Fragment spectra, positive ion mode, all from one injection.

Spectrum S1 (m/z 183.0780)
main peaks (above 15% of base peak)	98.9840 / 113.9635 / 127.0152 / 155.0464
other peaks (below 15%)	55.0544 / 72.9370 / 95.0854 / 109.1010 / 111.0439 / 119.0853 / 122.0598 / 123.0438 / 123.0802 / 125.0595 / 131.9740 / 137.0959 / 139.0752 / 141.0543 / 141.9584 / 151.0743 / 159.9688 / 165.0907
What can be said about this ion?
Tentatively Triethyl phosphate, CCOP(=O)(OCC)OCC (C6H15O4P, [M+H]+). Class: Organic phosphoric acids and derivatives. Confidence 0.65. Eluted at 207 s.
Chance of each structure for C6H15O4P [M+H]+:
- Triethyl phosphate, CCOP(=O)(OCC)OCC 0.65
- not listed 0.35
Annotated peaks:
- 155.0464: C4H12O4P+ loss of C2H4
- 127.0152: C2H8O4P+ loss of C4H8
- 98.9840: H4O4P+ loss of C6H12

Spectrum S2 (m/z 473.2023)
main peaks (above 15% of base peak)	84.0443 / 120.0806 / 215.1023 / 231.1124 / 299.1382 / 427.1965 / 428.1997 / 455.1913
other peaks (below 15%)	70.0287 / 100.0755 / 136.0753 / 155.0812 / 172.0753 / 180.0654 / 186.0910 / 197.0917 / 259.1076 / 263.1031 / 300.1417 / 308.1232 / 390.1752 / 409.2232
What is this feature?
Likely formula C23H28N4O7 ([M+H]+, ion C23H29N4O7+). Confidence 0.75. Eluted at 204 s.
Annotated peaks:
- 455.1913: C23H27N4O6+ loss of H2O
- 427.1965: C22H27N4O5+ loss of CH2O2
- 308.1232: C14H18N3O5+
- 299.1382: C17H19N2O3+
- 263.1031: C13H15N2O4+
- 259.1076: C14H15N2O3+
- 231.1124: C13H15N2O2+
- 215.1023: C9H15N2O4+
- 197.0917: C9H13N2O3+
- 186.0910: C12H12NO+
- 180.0654: C9H10NO3+
- 172.0753: C11H10NO+
- 155.0812: C7H11N2O2+
- 136.0753: C8H10NO+
- 120.0806: C8H10N+
- 100.0755: C5H10NO+
- 84.0443: C4H6NO+
- 70.0287: C3H4NO+

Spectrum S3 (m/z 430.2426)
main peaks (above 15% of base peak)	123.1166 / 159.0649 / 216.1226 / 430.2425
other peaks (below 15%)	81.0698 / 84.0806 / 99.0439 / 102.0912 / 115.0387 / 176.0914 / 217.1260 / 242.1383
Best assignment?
Likely COC(=O)CCC(=O)OCCN1C(C)(C)CC(OC(=O)CCC(=O)OC)CC1(C)C (C21H35NO8, [M+H]+). Class: Carboxylic acids and derivatives. Confidence 0.78. Eluted at 201 s.
Chance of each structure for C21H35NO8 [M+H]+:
- COC(=O)CCC(=O)OCCN1C(C)(C)CC(OC(=O)CCC(=O)OC)CC1(C)C 0.78
- not listed 0.22
Annotated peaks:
- 430.2425: C21H36NO8+ (precursor)
- 242.1383: C12H20NO4+
- 216.1226: C10H18NO4+
- 176.0914: C7H14NO4+
- 159.0649: C7H11O4+ (piece *CCOC(=O)CCC(=O)OC)
- 123.1166: C9H15+
- 115.0387: C5H7O3+ (piece *C(=O)CCC(=O)OC)
- 102.0912: C5H12NO+
- 84.0806: C5H10N+ tetrahydropyridinium (piperidine type)
- 81.0698: C6H9+

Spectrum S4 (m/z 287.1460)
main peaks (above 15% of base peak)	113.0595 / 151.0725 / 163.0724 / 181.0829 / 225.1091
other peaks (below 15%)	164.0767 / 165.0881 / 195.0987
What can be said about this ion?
No formula scored well. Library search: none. Eluted at 201 s.

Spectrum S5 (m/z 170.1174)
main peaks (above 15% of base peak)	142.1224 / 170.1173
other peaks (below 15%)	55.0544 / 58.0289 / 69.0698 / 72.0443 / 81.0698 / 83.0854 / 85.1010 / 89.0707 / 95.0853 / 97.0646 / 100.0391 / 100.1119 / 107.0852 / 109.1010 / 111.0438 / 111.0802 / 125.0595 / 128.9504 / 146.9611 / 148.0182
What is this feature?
Likely formula C9H15NO2 ([M+H]+, ion C9H16NO2+). Confidence 0.89. Eluted at 195 s.
Annotated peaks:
- 170.1173: C9H16NO2+ (precursor)
- 142.1224: C8H16NO+ loss of CO
- 125.0595: C7H9O2+ loss of C2H7N
- 111.0802: C7H11O+ loss of C2H5NO
- 111.0438: C6H7O2+ loss of C3H9N
- 109.1010: C8H13+ loss of CH3NO2
- 107.0852: C8H11+ loss of CH5NO2
- 100.1119: C6H14N+ loss of C3H2O2
- 100.0391: C4H6NO2+ loss of C5H10
- 97.0646: C6H9O+ loss of C3H7NO
- 95.0853: C7H11+ loss of C2H5NO2
- 85.1010: C6H13+ loss of C3H3NO2
- 83.0854: C6H11+ loss of C3H5NO2
- 81.0698: C6H9+ loss of C3H7NO2
- 72.0443: C3H6NO+ loss of C6H10O
- 69.0698: C5H9+
- 58.0289: C2H4NO+
- 55.0544: C4H7+

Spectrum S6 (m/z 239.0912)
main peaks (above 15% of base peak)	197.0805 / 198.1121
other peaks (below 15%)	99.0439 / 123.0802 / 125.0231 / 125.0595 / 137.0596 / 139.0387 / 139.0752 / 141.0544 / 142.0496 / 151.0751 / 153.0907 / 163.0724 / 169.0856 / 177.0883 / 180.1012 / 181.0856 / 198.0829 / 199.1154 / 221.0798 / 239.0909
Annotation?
Likely formula C12H14O5 ([M+H]+, ion C12H15O5+). Much of the strong signal is not assigned to this ion. Eluted at 207 s.

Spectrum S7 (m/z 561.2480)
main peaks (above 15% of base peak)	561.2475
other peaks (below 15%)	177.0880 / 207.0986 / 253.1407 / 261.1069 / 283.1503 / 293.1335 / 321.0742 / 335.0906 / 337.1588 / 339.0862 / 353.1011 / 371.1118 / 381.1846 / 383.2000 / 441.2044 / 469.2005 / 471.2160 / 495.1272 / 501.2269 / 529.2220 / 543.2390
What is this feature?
Best ion formula, uncertain: C20H38N6NaO11+. This ion alone may not settle the call. Confidence 0.85. Eluted at 205 s.
Annotated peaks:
- 561.2475: C20H38N6NaO11+ (precursor)
- 543.2390: C20H36N6NaO10+ loss of H2O
- 529.2220: C19H34N6NaO10+ loss of CH4O
- 501.2269: C18H34N6NaO9+ loss of C2H4O2
- 471.2160: C17H32N6NaO8+ loss of C3H6O3
- 469.2005: C17H30N6NaO8+ loss of C3H8O3
- 383.2000: C14H28N6NaO5+
- 381.1846: C14H26N6NaO5+
- 371.1118: C7H20N6NaO10+
- 353.1011: C7H18N6NaO9+
- 339.0862: C6H16N6NaO9+
- 335.0906: C7H16N6NaO8+

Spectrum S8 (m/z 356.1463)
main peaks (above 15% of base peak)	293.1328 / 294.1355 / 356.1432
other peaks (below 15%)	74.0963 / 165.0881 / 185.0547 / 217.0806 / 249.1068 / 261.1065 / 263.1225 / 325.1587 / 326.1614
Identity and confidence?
Composition C18H23NNaO5+; not identified further. This ion alone may not settle the call. Much of the strong signal is not assigned to this ion. Eluted at 197 s.

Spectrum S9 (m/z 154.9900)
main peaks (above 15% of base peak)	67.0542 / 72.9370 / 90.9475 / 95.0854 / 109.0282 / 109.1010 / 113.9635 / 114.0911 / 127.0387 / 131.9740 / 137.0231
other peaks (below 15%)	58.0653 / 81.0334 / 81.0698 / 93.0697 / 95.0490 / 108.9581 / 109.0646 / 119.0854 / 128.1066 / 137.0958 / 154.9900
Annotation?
Reads as iron adduct ion (FeC4H7N2O+). Confidence 0.93. Eluted at 196 s.

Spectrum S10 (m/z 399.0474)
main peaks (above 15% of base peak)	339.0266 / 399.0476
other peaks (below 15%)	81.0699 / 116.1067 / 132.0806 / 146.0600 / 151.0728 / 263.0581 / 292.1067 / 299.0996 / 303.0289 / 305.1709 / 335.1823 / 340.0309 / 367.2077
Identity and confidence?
Likely formula C15H18Cl2N2O5 ([M+Na]+, ion C15H18Cl2N2NaO5+). This ion alone may not settle the call. Confidence 0.71. Eluted at 197 s.
Annotated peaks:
- 399.0476: C15H18Cl2N2NaO5+ (precursor)
- 339.0266: C13H14Cl2N2NaO3+ loss of C2H4O2
- 303.0289: C12H13Cl2N2O3+ loss of C3H5NaO2
- 299.0996: C14H16N2NaO4+ loss of CH2Cl2O
- 132.0806: C9H10N+

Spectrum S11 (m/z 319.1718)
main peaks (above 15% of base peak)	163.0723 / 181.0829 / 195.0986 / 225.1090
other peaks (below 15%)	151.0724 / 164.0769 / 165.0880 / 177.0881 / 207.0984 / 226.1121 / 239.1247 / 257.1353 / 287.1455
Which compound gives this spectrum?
Tentatively COCN(CO)c1nc(NCO)nc(N(COC)COC)n1 or a related isomer (C11H22N6O5, [M+H]+). Confidence 0.52. Eluted at 198 s.
Chance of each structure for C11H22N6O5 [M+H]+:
- COCN(CO)c1nc(NCO)nc(N(COC)COC)n1 0.30
- COCNc1nc(N(CO)COC)nc(N(CO)COC)n1 0.24
- not listed 0.46
Annotated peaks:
- 287.1455: C10H19N6O4+ loss of CH4O
- 257.1353: C9H17N6O3+ loss of C2H6O2
- 239.1247: C9H15N6O2+ loss of C2H8O3
- 225.1090: C8H13N6O2+ loss of C3H10O3
- 165.0880: C6H9N6+
- 163.0723: C6H7N6+

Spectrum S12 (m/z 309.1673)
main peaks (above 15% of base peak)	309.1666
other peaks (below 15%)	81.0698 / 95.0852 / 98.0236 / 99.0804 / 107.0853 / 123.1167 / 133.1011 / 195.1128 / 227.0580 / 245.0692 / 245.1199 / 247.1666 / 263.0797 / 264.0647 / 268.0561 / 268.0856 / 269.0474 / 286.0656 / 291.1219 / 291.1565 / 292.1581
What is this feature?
Best ion formula, uncertain: C15H26NaO5+. May be an in-source fragment. Eluted at 209 s.

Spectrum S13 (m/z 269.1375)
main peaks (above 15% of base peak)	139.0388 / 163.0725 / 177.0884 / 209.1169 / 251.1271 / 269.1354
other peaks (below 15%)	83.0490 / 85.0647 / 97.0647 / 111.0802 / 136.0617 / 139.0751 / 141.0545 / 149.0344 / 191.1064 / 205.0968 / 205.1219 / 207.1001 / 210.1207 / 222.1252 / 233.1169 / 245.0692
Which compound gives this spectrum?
Likely formula C14H20O5 ([M+H]+, ion C14H21O5+). This scan alone may not settle the call. Confidence 0.92. Eluted at 206 s.
Chance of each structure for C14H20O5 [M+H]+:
- COc1cc(C(C)=CC(C)(O)C(C)O)oc(=O)c1C 0.18
- COc1cc(C(C)(O)C=C(C)C(C)O)oc(=O)c1C 0.04
- not listed 0.78
Annotated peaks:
- 269.1354: C14H21O5+ (precursor)
- 251.1271: C14H19O4+ loss of H2O
- 233.1169: C14H17O3+ loss of 2 H2O
- 209.1169: C12H17O3+ loss of C2H4O2
- 205.1219: C13H17O2+ loss of CH2O2 + H2O
- 191.1064: C12H15O2+ loss of C2H6O3
- 141.0545: C7H9O3+
- 139.0751: C8H11O2+
- 139.0388: C7H7O3+
- 111.0802: C7H11O+
- 97.0647: C6H9O+
- 85.0647: C5H9O+
- 83.0490: C5H7O+

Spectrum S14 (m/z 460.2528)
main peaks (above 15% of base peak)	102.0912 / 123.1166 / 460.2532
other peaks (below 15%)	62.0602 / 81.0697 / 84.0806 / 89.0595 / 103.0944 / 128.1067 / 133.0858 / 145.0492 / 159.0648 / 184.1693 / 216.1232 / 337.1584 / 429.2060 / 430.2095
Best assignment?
Likely formula C22H37NO9 ([M+H]+, ion C22H38NO9+). This scan alone may not settle the call. Confidence 0.70. Eluted at 200 s.
Chance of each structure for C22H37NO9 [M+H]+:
- COC(=O)CCC(=O)OCCOC(=O)CCC(=O)OCCN1C(C)(C)CC(O)CC1(C)C (in silico) 0.11
- not listed 0.89
Annotated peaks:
- 460.2532: C22H38NO9+ (precursor)
- 159.0648: C7H11O4+
- 133.0858: C6H13O3+
- 128.1067: C7H14NO+
- 123.1166: C9H15+
- 102.0912: C5H12NO+
- 89.0595: C4H9O2+
- 84.0806: C5H10N+
- 81.0697: C6H9+
- 62.0602: C2H8NO+

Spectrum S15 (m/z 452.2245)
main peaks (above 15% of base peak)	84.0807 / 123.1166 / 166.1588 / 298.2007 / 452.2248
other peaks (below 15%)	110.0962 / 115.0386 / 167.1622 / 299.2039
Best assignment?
Tentatively COC(=O)CCC(=O)OCCN1C(C)(C)CC(OC(=O)CCC(=O)OC)CC1(C)C (C21H35NO8, [M+Na]+). Confidence 0.52. Eluted at 202 s.
Chance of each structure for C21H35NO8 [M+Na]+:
- COC(=O)CCC(=O)OCCN1C(C)(C)CC(OC(=O)CCC(=O)OC)CC1(C)C 0.52
- not listed 0.48
Annotated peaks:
- 452.2248: C21H35NNaO8+ (precursor)
- 298.2007: C16H28NO4+
- 166.1588: C11H20N+
- 123.1166: C9H15+
- 84.0807: C5H10N+

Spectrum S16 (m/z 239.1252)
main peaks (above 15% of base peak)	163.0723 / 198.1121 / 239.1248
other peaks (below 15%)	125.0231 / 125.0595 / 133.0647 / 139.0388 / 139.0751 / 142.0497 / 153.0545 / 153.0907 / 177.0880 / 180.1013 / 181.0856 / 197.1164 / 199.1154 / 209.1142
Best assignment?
Composition C11H20NaO4+; not identified further. This ion alone may not settle the call. Eluted at 197 s.

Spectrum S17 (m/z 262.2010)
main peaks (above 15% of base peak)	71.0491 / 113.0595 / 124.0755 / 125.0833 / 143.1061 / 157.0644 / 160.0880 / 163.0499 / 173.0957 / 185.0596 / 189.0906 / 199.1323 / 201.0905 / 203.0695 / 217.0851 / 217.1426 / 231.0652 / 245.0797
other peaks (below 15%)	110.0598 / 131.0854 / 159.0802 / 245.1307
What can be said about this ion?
Best ion formula, uncertain: C13H28NO4+. Confidence 0.86. Eluted at 203 s.
Annotated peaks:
- 217.1426: C11H21O4+ loss of C2H7N
- 199.1323: C11H19O3+ loss of C2H9NO
- 143.1061: C8H15O2+
- 131.0854: C10H11+
- 113.0595: C6H9O2+
- 71.0491: C4H7O+

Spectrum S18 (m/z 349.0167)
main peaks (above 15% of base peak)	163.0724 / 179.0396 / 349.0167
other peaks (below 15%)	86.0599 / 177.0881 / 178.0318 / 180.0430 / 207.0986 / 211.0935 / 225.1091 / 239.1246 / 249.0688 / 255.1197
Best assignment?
Best ion formula, uncertain: C17H11ClN2NaOS+. This scan alone may not settle the call. Confidence 0.73. Eluted at 202 s.
Chance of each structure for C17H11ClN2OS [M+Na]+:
- N#CC(=C(O)C(Cl)c1ccccc1)c1nc2ccccc2s1 0.24
- N#CC(C(=O)C(Cl)c1ccccc1)c1nc2ccccc2s1 0.05
- not listed 0.71
Annotated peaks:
- 349.0167: C17H11ClN2NaOS+ (precursor)
- 179.0396: C9H9NOS+•
- 178.0318: C9H8NOS+

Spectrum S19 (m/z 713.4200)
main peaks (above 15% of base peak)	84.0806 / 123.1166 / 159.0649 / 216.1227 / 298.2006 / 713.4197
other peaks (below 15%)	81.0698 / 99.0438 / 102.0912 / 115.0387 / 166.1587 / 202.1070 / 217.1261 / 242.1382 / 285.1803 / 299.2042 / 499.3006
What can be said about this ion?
Best ion formula, uncertain: C36H61N2O12+. Confidence 0.67. Eluted at 207 s.
Annotated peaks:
- 713.4197: C36H61N2O12+ (precursor)
- 499.3006: C25H43N2O8+
- 298.2006: C16H28NO4+
- 285.1803: C14H25N2O4+
- 242.1382: C12H20NO4+
- 216.1227: C10H18NO4+
- 202.1070: C9H16NO4+
- 166.1587: C11H20N+
- 159.0649: C7H11O4+
- 123.1166: C9H15+
- 115.0387: C5H7O3+
- 102.0912: C5H12NO+
- 84.0806: C5H10N+
- 81.0698: C6H9+

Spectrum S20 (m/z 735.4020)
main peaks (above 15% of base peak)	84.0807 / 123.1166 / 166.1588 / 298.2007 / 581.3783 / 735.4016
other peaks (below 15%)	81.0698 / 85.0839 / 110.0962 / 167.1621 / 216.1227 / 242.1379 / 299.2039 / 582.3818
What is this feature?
Small ions: 166.1588 C11H20N+, 123.1166 C9H15+, 110.0962 C7H12N+, 84.0807 C5H10N+. No formula scored well. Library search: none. Eluted at 207 s.

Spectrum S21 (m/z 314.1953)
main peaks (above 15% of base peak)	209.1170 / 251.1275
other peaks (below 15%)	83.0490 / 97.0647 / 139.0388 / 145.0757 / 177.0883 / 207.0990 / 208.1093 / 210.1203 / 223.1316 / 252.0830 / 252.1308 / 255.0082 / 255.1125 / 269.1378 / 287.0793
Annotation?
Likely formula C16H24O5 ([M+NH4]+, ion C16H28NO5+). Confidence 0.83. Eluted at 202 s.
Annotated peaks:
- 251.1275: C14H19O4+ loss of C2H9NO
- 209.1170: C12H17O3+
- 139.0388: C7H7O3+
- 97.0647: C6H9O+
- 83.0490: C5H7O+

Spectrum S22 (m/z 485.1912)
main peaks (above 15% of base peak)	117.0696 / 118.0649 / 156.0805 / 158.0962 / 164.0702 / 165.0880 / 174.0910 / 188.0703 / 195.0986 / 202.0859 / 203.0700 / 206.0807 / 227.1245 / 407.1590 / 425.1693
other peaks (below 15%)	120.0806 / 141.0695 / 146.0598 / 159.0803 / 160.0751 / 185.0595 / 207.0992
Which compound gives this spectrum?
Best ion formula, uncertain: C25H29N2O8+. Confidence 0.51. Eluted at 207 s.
Chance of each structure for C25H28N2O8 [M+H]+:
- CC(=O)OC(c1ccccc1)C(NC(=O)C1(N)CCC(O)(c2ccccc2)C1OC(C)=O)C(=O)O 0.17
- not listed 0.83
Annotated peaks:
- 425.1693: C23H25N2O6+ loss of C2H4O2
- 407.1590: C23H23N2O5+ loss of C2H6O3
- 206.0807: C11H12NO3+
- 203.0700: C12H11O3+
- 202.0859: C12H12NO2+
- 188.0703: C11H10NO2+
- 185.0595: C12H9O2+
- 174.0910: C11H12NO+
- 164.0702: C9H10NO2+
- 160.0751: C10H10NO+
- 159.0803: C11H11O+
- 158.0962: C11H12N+
- 156.0805: C11H10N+
- 146.0598: C9H8NO+
- 141.0695: C11H9+
- 120.0806: C8H10N+
- 118.0649: C8H8N+
- 117.0696: C9H9+

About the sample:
Organism: Alternaria
Instrument: Q Exactive
Study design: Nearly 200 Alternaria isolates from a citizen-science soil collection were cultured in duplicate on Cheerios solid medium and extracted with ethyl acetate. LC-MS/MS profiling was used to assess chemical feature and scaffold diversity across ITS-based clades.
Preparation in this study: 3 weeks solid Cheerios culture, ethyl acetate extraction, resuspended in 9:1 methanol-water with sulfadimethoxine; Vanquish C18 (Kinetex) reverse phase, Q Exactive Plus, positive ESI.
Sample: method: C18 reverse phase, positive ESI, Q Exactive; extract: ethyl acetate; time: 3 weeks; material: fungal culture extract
Dataset: Chemical and Genetic Fungal Diversity
